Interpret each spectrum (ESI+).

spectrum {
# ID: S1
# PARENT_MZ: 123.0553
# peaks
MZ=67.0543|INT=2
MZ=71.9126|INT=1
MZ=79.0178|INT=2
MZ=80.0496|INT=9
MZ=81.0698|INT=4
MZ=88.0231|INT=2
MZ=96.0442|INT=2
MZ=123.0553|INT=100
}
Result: Losses from the precursor: HCN to 96.0442, HNCO to 80.0496. Peaks explained: 96.0442 C5H6NO+, 80.0496 C5H6N+, 79.0178 C5H3O+, 67.0543 C5H7+. Tentatively Nicotinamide, NC(=O)c1cccnc1 (C6H6N2O, [M+H]+). Retention time: 224 s. CE 40.
Possible structures for C6H6N2O [M+H]+ (probability): Nicotinamide, NC(=O)c1cccnc1 56%; Isonicotinamide, NC(=O)c1ccncc1 21%; 4H-pyrrolo[1,2-e][1,2,5]oxadiazine, C1=NOc2cccn2C1 5%; something else 18%

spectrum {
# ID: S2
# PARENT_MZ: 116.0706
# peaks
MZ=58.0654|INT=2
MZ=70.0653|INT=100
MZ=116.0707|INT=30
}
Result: Losses from the precursor: CH2O2 to 70.0653. Likely Proline, O=C(O)C1CCCN1 or a close isomer (C5H9NO2, [M+H]+). Likely class: Carboxylic acids and derivatives. Retention time: 224 s. CE 40.
Possible structures for C5H9NO2 [M+H]+ (probability): Proline, O=C(O)C1CCCN1 49%; something else 51%

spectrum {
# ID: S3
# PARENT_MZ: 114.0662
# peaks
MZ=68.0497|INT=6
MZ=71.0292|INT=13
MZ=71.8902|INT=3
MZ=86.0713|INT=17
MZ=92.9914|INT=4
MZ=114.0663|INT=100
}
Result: Losses from the precursor: CO to 86.0713. Ion C4H8N3O+, likely [M+H]+ of C4H7N3O; structure open. Retention time: 224 s. CE 40.

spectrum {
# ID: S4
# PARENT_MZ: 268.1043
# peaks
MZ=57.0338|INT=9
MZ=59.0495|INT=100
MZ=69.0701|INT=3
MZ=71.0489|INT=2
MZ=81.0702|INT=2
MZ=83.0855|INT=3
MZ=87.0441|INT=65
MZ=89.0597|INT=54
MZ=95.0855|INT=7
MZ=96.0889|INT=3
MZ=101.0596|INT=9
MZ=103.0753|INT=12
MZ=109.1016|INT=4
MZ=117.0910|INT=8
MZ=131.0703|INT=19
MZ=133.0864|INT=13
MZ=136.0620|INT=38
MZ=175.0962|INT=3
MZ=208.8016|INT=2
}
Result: Losses from the precursor: C5H8O4 to 136.0620. Tentatively Adenosine, Nc1ncnc2c1ncn2C1OC(CO)C(O)C1O or a related isomer (C10H13N5O4, [M+H]+). A better scan would help confirm this. Retention time: 225 s. CE 40.
Possible structures for C10H13N5O4 [M+H]+ (probability): Adenosine, Nc1ncnc2c1ncn2C1OC(CO)C(O)C1O 18%; something else 82%

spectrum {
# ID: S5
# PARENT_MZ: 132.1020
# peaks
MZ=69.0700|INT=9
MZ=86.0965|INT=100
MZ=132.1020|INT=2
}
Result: Losses from the precursor: CH2O2 to 86.0965. Main product ions: 86.0965 C5H12N+, 69.0700 C5H9+. Tentatively Isoleucine, CCC(C)C(N)C(=O)O or a related isomer (C6H13NO2, [M+H]+). Retention time: 232 s. CE 40.
Possible structures for C6H13NO2 [M+H]+ (probability): Isoleucine, CCC(C)C(N)C(=O)O 32%; Leucine, CC(C)CC(N)C(=O)O 9%; Norleucine, CCCCC(N)C(=O)O 3%; something else 56%

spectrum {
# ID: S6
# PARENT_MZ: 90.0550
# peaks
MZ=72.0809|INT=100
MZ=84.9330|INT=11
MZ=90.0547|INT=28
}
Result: The ion is C3H8NO2+. A better scan would help confirm this. Some main peaks are unassigned, so the spectrum may be mixed. Retention time: 234 s. CE 40.

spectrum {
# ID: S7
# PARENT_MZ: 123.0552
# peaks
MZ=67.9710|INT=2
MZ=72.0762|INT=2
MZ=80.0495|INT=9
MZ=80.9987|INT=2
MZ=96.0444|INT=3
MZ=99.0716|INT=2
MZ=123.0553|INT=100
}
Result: Losses from the precursor: HCN to 96.0444, HNCO to 80.0495. Main product ions: 96.0444 C5H6NO+, 80.0495 C5H6N+. Tentatively Nicotinamide, NC(=O)c1cccnc1 (C6H6N2O, [M+H]+). Likely class: Pyridines and derivatives. Retention time: 235 s. CE 40.
Possible structures for C6H6N2O [M+H]+ (probability): Nicotinamide, NC(=O)c1cccnc1 56%; Isonicotinamide, NC(=O)c1ccncc1 34%; something else 10%

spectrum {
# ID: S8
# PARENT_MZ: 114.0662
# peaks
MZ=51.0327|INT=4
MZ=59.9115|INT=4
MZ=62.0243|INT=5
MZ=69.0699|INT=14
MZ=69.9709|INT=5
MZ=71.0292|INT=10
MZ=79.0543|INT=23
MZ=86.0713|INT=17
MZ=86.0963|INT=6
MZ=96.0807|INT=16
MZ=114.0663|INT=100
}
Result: Losses from the precursor: CO to 86.0713. Ion C4H8N3O+, likely [M+H]+ of C4H7N3O; structure open. The spectrum may be mixed. Retention time: 236 s. CE 40.

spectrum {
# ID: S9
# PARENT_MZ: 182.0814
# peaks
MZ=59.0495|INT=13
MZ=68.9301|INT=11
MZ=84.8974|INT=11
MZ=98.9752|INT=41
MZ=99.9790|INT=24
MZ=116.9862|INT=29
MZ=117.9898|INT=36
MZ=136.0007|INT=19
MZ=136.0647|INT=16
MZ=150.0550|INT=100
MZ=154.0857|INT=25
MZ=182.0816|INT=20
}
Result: Losses from the precursor: CH4O to 150.0550. Assigned ions: 154.0857 C8H12NO2+, 150.0550 C8H8NO2+, 59.0495 C3H7O+. Best ion formula, uncertain: C9H12NO3+. Some main peaks are unassigned, so the spectrum may be mixed. The spectrum may be mixed. Retention time: 237 s. CE 40.

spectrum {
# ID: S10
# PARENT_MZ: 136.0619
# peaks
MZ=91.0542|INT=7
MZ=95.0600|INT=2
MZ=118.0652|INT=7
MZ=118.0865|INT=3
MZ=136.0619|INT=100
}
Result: Best ion formula, uncertain: C5H6N5+. Possibly formed in the source. Retention time: 239 s. CE 40.

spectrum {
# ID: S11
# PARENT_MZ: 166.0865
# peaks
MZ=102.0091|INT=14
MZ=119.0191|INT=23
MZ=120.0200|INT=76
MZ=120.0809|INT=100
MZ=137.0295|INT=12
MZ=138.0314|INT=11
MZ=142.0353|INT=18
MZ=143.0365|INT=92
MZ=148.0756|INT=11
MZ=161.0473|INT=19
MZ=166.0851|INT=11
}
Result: Losses from the precursor: CH2O2 to 120.0809. Tentatively Phenylalanine, NC(Cc1ccccc1)C(=O)O or a related isomer (C9H11NO2, [M+H]+). The spectrum may be mixed. Retention time: 239 s. CE 40.

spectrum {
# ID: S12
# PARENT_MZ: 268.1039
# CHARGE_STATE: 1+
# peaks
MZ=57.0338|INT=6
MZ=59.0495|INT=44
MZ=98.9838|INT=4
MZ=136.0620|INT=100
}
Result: Losses from the precursor: C5H8O4 to 136.0620. Main product ions: 136.0620 C5H6N5+, 59.0495 C3H7O+, 57.0338 C3H5O+. Tentatively Adenosine, Nc1ncnc2c1ncn2C1OC(CO)C(O)C1O or a related isomer (C10H13N5O4, [M+H]+). Retention time: 241 s. CE 40.
Possible structures for C10H13N5O4 [M+H]+ (probability): Adenosine, Nc1ncnc2c1ncn2C1OC(CO)C(O)C1O 38%; 2-(6-aminopurin-9-yl)-5-methoxyoxolane-3,4-diol, COC1OC(n2cnc3c(N)ncnc32)C(O)C1O 4%; 2-(hydroxymethyl)-5-(2-imino-1H-purin-9-yl)oxolane-3,4-diol, N=c1nc2c(c[nH]1)ncn2C1OC(CO)C(O)C1O 3%; something else 55%

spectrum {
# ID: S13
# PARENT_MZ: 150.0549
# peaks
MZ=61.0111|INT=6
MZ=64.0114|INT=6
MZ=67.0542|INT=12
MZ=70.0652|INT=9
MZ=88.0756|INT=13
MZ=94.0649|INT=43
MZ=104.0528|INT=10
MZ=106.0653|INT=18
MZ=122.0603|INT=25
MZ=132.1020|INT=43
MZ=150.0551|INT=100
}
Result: Losses from the precursor: CO to 122.0603, CO2 to 106.0653. Peaks explained: 122.0603 C7H8NO+, 106.0653 C7H8N+, 94.0649 C6H8N+, 67.0542 C5H7+. The ion is C8H8NO2+. The spectrum may be mixed. Retention time: 242 s. CE 40.
Possible structures for C8H9NO3 [M+H-H2O]+ (probability): Pyridoxal, Cc1ncc(CO)c(C=O)c1O 27%; something else 73%

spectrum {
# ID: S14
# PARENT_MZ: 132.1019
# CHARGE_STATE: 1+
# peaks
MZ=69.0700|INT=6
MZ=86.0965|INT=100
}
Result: Losses from the precursor: CH2O2 to 86.0965. Tentatively Isoleucine, CCC(C)C(N)C(=O)O or a related isomer (C6H13NO2, [M+H]+). Retention time: 244 s. CE 40.
Possible structures for C6H13NO2 [M+H]+ (probability): Isoleucine, CCC(C)C(N)C(=O)O 32%; Leucine, CC(C)CC(N)C(=O)O 9%; Norleucine, CCCCC(N)C(=O)O 3%; something else 56%

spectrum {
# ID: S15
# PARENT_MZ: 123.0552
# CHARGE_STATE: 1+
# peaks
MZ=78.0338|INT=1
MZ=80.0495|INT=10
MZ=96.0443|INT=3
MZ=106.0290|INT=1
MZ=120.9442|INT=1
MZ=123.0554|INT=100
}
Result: Losses from the precursor: HCN to 96.0443, HNCO to 80.0495. Likely Nicotinamide, NC(=O)c1cccnc1 or a close isomer (C6H6N2O, [M+H]+). Likely class: Pyridines and derivatives. Retention time: 247 s. CE 40.
Possible structures for C6H6N2O [M+H]+ (probability): Nicotinamide, NC(=O)c1cccnc1 45%; something else 55%

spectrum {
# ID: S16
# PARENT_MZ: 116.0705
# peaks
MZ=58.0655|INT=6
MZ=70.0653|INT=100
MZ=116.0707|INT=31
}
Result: Losses from the precursor: CH2O2 to 70.0653. Main product ions: 70.0653 C4H8N+, 58.0655 C3H8N+. Likely Proline, O=C(O)C1CCCN1 or a close isomer (C5H9NO2, [M+H]+). Likely class: Carboxylic acids and derivatives. Retention time: 247 s. CE 40.
Possible structures for C5H9NO2 [M+H]+ (probability): Proline, O=C(O)C1CCCN1 49%; something else 51%

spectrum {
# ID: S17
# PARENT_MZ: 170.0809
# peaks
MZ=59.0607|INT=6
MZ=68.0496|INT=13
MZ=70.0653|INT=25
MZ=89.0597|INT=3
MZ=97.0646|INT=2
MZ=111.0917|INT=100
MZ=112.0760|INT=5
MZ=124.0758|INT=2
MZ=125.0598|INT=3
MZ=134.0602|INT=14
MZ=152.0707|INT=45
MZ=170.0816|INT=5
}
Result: Losses from the precursor: H2O to 152.0707. The ion is C8H12NO3+. Some main peaks are unassigned, so the spectrum may be mixed. The spectrum may be mixed. Retention time: 249 s. CE 40.

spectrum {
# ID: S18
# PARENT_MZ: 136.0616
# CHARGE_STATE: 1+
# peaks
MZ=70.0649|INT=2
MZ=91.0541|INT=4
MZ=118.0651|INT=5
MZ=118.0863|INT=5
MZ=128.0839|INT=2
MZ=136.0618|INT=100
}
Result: The ion is C5H6N5+. A better scan would help confirm this. Retention time: 251 s. CE 40.

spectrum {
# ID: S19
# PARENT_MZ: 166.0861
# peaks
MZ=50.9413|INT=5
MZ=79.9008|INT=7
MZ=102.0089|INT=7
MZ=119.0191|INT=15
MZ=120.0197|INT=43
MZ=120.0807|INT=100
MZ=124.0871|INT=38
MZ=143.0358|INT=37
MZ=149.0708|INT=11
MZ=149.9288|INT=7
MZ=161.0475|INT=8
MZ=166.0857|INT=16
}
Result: Losses from the precursor: CH2O2 to 120.0807. Tentatively Phenylalanine, NC(Cc1ccccc1)C(=O)O or a related isomer (C9H11NO2, [M+H]+). The spectrum may be mixed. Retention time: 251 s. CE 40.

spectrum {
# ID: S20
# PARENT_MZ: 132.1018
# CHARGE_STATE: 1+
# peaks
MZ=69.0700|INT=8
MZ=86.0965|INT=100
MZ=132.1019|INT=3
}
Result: Losses from the precursor: CH2O2 to 86.0965. Peaks explained: 86.0965 C5H12N+, 69.0700 C5H9+. Tentatively Isoleucine, CCC(C)C(N)C(=O)O or a related isomer (C6H13NO2, [M+H]+). Likely class: Carboxylic acids and derivatives. Retention time: 256 s. CE 40.
Possible structures for C6H13NO2 [M+H]+ (probability): Isoleucine, CCC(C)C(N)C(=O)O 32%; Leucine, CC(C)CC(N)C(=O)O 9%; Norleucine, CCCCC(N)C(=O)O 3%; something else 56%

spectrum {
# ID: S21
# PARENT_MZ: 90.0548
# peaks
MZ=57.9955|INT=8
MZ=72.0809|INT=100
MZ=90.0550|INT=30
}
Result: The ion is C3H8NO2+. A better scan would help confirm this. Some main peaks are unassigned, so the spectrum may be mixed. Retention time: 257 s. CE 40.

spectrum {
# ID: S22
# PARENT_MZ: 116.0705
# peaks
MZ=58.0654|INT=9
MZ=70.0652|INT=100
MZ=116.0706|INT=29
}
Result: Losses from the precursor: CH2O2 to 70.0652. Peaks explained: 70.0652 C4H8N+, 58.0654 C3H8N+. Likely Proline, O=C(O)C1CCCN1 or a close isomer (C5H9NO2, [M+H]+). Retention time: 259 s. CE 40.
Possible structures for C5H9NO2 [M+H]+ (probability): Proline, O=C(O)C1CCCN1 49%; something else 51%

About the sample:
Organism or sample type: Mus musculus
Instrument: Thermo Q Exactive Plus Orbitrap
Material: bone marrow-derived macrophages
Time: 16 hours
Dose: 20 ng/mL
Treatment: IL-4
Genotype: wild type
Sample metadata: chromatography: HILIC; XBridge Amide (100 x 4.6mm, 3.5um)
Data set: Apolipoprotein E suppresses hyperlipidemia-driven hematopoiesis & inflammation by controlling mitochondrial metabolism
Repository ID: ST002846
